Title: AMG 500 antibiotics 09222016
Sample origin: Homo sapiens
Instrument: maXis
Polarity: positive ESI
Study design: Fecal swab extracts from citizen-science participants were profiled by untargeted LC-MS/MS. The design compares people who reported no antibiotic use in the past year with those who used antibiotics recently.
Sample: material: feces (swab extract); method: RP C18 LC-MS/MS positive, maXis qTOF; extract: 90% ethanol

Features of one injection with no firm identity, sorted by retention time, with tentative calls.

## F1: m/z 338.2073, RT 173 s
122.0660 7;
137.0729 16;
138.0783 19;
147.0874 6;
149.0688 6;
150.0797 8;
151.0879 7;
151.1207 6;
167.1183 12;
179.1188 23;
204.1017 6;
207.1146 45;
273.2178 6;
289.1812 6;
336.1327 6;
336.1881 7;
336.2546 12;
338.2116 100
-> By mass alone: 167.1183 C9H15N2O+.

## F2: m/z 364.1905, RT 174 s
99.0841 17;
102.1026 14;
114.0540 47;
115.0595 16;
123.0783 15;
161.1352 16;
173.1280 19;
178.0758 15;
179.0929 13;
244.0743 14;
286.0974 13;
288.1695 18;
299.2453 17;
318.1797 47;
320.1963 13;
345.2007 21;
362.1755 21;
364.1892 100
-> By mass alone: 114.0540 C5H8NO2+, 102.1026 C4H12N3+.

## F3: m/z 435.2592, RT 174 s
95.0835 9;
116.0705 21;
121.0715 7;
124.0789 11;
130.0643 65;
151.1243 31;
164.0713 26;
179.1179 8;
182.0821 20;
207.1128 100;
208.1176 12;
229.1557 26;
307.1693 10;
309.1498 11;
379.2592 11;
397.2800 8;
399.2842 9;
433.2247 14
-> By mass alone: 130.0643 C9H8N+, 116.0705 C5H10NO2+. Often a marker: 130.0643 (indole methylene); isomers are possible.

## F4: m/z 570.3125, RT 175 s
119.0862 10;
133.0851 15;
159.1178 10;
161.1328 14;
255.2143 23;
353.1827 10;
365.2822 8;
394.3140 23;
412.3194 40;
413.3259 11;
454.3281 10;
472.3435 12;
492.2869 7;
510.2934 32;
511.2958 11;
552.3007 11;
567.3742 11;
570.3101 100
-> Losses from the precursor: H2O to 552.3007. By mass alone: 161.1328 C12H17+, 119.0862 C9H11+.

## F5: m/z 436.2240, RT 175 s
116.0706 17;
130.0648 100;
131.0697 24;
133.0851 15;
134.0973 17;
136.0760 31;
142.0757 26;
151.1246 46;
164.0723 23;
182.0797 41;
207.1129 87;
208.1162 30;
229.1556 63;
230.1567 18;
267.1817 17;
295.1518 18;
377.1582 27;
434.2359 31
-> Ion formula probably C25H30N3O4+.

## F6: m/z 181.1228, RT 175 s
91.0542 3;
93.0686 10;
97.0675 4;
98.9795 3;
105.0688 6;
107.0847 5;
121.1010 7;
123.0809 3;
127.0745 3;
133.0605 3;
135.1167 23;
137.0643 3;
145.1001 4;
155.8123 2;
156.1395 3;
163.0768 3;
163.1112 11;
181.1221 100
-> Ion C11H17O2+, likely [M+H]+ of C11H16O2; structure open.
Possible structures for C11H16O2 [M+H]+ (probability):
  Dihydroactinidiolide, CC1(C)CCCC2(C)OC(=O)C=C12 (0.15)
  7E,10-undecadien-4-olide, C=CCC=CCCC1CCC(=O)O1 (0.05)
  C=C1C(=O)OCC2CCCCC12C (0.03)
  not listed (0.77)
Assigned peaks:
  181.1221 C11H17O2+ (precursor)
  163.1112 C11H15O+ loss of H2O
  145.1001 C11H13+ loss of 2 H2O
  135.1167 C10H15+ loss of CH2O2
  127.0745 C7H11O2+ loss of C4H6
  123.0809 C8H11O+ loss of C3H6O
  121.1010 C9H13+ loss of C2H4O2
  107.0847 C8H11+ loss of C3H6O2
  91.0542 C7H7+ loss of C4H10O2

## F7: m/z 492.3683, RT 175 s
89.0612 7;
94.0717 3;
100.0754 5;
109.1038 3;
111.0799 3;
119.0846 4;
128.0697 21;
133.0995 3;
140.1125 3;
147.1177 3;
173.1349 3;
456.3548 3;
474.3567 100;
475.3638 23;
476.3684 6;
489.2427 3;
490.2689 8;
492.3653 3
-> Ion C29H50NO5+, likely [M+H]+ of C29H49NO5; structure open. Likely class: Steroids and steroid derivatives.
Assigned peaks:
  492.3653 C29H50NO5+ (precursor)
  475.3638 C29H49NO4+•
  474.3567 C29H48NO4+ loss of H2O
  128.0697 C6H10NO2+
  119.0846 C9H11+
  100.0754 C5H10NO+

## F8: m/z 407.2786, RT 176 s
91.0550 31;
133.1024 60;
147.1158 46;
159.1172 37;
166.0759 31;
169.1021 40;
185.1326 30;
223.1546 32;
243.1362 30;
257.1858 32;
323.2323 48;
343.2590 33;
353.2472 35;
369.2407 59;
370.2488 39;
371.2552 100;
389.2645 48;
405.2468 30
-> The ion is C24H39O5+.

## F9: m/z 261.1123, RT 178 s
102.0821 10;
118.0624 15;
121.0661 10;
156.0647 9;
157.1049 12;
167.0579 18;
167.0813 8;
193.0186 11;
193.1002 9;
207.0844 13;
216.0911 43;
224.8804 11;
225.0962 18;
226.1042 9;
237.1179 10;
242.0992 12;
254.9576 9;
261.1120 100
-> Ion formula probably C15H17O4+. A better scan would help confirm this.

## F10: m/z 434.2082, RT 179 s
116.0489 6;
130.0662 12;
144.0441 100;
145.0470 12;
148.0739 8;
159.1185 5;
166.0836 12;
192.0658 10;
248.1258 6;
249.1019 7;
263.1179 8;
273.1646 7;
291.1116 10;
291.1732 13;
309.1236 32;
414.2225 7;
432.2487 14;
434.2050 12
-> Ion C25H28N3O4+, likely [M+H]+ of C25H27N3O4; structure open.
Assigned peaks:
  434.2050 C25H28N3O4+ (precursor)
  309.1236 C18H17N2O3+ loss of C7H11NO
  291.1732 C21H23O+ loss of C4H5N3O3
  291.1116 C18H15N2O2+ loss of C7H13NO2
  273.1646 C21H21+ loss of C4H7N3O4
  263.1179 C17H15N2O+ loss of C8H13NO3
  249.1019 C16H13N2O+ loss of C9H15NO3
  192.0658 C10H10NO3+
  144.0441 C9H6NO+
  116.0489 C8H6N+

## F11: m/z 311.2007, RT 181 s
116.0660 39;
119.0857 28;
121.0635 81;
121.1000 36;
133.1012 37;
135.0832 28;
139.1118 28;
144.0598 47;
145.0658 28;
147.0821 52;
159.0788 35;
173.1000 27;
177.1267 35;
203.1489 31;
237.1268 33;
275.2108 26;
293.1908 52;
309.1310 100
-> Losses from the precursor: H2O to 293.1908. By mass alone: 139.1118 C9H15O+, 133.1012 C10H13+, 119.0857 C9H11+.

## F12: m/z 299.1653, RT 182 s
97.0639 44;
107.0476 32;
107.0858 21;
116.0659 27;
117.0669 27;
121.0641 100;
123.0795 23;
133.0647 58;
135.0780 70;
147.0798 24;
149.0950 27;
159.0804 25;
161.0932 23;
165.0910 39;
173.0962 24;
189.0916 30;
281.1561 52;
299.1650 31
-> The ion is C19H23O3+.

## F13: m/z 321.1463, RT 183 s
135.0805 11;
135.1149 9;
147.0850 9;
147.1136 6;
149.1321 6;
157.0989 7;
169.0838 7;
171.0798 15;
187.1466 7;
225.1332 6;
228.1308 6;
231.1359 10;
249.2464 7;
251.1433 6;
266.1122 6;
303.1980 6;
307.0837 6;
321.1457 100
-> Ion formula probably C19H22NaO3+.

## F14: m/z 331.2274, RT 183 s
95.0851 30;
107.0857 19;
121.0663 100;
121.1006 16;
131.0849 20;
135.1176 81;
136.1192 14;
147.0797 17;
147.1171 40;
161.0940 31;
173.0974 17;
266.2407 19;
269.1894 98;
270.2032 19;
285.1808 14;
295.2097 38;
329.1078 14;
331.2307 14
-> Ion C21H31O3+, likely [M+H]+ of C21H30O3; structure open.

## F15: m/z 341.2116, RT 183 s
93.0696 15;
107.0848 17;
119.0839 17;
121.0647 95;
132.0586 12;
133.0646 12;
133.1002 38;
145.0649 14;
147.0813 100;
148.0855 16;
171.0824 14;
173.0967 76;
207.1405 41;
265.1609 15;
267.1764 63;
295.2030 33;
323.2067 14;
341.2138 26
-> Ion formula probably C22H29O3+. A better scan would help confirm this.

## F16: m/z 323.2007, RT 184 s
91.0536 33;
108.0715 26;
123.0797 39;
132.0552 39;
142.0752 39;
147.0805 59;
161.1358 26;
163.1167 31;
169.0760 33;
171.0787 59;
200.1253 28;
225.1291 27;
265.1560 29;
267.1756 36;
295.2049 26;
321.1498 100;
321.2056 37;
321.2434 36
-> Losses from the precursor: CO to 295.2049. By mass alone: 132.0552 C7H6N3+, 91.0536 C7H7+. Often a marker: 91.0536 (benzyl or tropylium); isomers are possible.

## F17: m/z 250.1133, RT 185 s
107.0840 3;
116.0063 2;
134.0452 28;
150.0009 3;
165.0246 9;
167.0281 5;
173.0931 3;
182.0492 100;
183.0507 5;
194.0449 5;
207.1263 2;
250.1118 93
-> Ion C11H16N5S+, likely [M+H]+ of C11H15N5S; structure open. A better scan would help confirm this.
Possible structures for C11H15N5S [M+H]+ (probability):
  N-(3-methylbut-2-enyl)-2-methylsulfanyl-7H-purin-6-amine, CSc1nc(NCC=C(C)C)c2[nH]cnc2n1 (0.12)
  not listed (0.88)
Assigned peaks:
  250.1118 C11H16N5S+ (precursor)
  182.0492 C6H8N5S+ loss of C5H8
  134.0452 C5H4N5+ loss of C6H12S

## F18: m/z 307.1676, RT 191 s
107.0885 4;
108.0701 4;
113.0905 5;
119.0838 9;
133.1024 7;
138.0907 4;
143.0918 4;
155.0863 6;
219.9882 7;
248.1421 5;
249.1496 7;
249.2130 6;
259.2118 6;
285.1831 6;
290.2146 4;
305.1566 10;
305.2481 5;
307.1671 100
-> Ion formula probably C19H24NaO2+. Another ion of the same compound would help confirm this.

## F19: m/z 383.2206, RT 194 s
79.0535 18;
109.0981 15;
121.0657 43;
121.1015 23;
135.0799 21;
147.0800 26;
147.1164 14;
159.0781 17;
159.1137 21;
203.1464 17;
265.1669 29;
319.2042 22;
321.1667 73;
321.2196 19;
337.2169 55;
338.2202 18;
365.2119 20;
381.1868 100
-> The ion is C22H32NaO4+. Another ion of the same compound would help confirm this.

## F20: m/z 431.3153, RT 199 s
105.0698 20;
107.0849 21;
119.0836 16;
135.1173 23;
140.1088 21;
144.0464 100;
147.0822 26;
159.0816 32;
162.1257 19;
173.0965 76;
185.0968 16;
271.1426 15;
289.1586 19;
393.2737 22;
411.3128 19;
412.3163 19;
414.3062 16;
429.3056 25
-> Ion formula probably C27H43O4+. Much of the strong signal is not assigned to this ion.

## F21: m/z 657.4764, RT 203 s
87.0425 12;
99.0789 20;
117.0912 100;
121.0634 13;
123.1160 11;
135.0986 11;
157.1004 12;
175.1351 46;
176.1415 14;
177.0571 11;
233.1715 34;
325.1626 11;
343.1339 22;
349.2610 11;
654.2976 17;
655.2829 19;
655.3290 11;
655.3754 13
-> Ion formula probably C33H69O12+. A better scan would help confirm this.

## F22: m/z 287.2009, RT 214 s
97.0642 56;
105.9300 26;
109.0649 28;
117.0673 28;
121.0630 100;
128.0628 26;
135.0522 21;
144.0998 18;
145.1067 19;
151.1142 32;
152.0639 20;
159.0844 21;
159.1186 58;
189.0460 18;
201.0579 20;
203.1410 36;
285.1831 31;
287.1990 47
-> Ion formula probably C19H27O2+. Much of the strong signal is not assigned to this ion.

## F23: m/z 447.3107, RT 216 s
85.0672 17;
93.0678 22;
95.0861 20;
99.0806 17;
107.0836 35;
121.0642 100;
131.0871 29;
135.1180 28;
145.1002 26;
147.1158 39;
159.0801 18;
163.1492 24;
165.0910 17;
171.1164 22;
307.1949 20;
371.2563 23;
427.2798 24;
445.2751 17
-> The ion is C27H43O5+.

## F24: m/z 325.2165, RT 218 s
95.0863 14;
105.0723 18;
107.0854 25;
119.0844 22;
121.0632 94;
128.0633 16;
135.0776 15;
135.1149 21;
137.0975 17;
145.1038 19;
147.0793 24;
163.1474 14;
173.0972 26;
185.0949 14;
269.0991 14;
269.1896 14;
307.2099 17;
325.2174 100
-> The ion is C22H29O2+.

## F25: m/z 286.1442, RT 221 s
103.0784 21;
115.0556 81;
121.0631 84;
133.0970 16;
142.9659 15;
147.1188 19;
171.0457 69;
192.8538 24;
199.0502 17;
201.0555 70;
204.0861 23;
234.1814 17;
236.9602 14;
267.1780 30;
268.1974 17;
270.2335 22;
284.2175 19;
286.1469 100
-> By mass alone: 133.0970 C5H13N2O2+.
